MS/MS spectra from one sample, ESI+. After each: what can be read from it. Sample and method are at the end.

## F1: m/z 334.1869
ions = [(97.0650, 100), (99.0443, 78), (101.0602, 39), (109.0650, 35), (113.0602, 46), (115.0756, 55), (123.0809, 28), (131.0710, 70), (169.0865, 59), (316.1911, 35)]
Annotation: Composition C15H28NO7+; not identified further. This scan alone may not settle the call. RT = 2.1 min.
Peaks: 169.0865 = C9H13O3+ | 131.0710 = C6H11O3+ | 123.0809 = C8H11O+ | 115.0756 = C6H11O2+ | 113.0602 = C6H9O2+ | 109.0650 = C7H9O+ | 101.0602 = C5H9O2+ | 99.0443 = C5H7O2+ | 97.0650 = C6H9O+

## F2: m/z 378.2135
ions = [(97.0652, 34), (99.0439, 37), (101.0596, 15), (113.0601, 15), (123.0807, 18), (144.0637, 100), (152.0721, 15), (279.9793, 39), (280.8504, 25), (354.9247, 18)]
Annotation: Best ion formula, uncertain: C17H32NO8+. This scan alone may not settle the call. RT = 2.1 min

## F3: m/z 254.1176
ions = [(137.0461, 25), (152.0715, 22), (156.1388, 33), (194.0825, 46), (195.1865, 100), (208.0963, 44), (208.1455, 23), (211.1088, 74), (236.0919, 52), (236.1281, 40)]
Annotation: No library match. Formula: undetermined. Small ions: 156.1388 C9H18NO+, 152.0715 C8H10NO2+. RT = 2.2 min

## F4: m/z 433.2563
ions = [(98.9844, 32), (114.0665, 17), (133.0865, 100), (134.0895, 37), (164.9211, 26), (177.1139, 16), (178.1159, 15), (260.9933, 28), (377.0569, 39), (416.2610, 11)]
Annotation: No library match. Formula: undetermined. Small ions: 133.0865 C6H13O3+, 114.0665 C4H8N3O+. Possible markers: 133.0865 (polyethylene glycol unit). RT = 2.3 min

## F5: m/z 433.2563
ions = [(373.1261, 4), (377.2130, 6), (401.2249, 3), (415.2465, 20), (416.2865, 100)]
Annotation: Best ion formula, uncertain: C23H38NaO6+. Some main peaks are unassigned, so the spectrum may be mixed. RT = 2.3 min

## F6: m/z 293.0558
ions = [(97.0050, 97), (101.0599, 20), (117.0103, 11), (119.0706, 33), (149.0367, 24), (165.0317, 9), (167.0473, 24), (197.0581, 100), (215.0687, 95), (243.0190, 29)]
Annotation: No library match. Ranked ion formulas (unconfirmed): C7H19O8P2+ (98% of fragment height); C12H15NaO5P+ (98% of fragment height). Small ions: 119.0706 C5H11O3+, 101.0599 C5H9O2+. RT = 2.3 min

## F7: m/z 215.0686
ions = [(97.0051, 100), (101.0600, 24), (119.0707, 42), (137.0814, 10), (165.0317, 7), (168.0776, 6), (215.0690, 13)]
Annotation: Best ion formula, uncertain: C6H16O6P+. RT = 2.3 min.
Peaks: 215.0690 = precursor | 165.0317 = C5H10O4P+ | 119.0707 = C5H11O3+ | 101.0600 = C5H9O2+ | 97.0051 = CH6O3P+

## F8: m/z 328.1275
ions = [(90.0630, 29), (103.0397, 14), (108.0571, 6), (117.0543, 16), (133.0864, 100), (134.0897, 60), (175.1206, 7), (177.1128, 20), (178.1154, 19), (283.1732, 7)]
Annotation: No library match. Formula: undetermined. Small ions: 133.0864 C6H13O3+, 103.0397 C4H7O3+. Possible markers: 133.0864 (polyethylene glycol unit). RT = 2.4 min

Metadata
Acquired on: LTQ Velos ETD
Study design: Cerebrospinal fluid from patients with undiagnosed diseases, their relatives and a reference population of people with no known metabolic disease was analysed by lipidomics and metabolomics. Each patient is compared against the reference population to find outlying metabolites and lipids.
Run type: pooled QC
Method: LC-MS/MS lipidomics, positive mode
Data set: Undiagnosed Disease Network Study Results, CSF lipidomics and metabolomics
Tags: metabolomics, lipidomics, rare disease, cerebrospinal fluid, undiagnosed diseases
